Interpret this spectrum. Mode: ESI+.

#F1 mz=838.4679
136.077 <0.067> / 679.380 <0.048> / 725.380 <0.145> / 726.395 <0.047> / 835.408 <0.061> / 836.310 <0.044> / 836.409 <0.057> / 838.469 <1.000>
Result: Tentative composition C41H65N7NaO10+. This scan alone may not settle the call. RT = 5.5 min

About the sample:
Source given for the study: food metagenome
Instrument: maXis
Sample: method: C18 RP-UHPLC, Bruker maXis Impact Q-TOF, positive mode LC-MS/MS; extract: ethanol; material: food and beverage
Data set: Global Foodomics dataset 3500
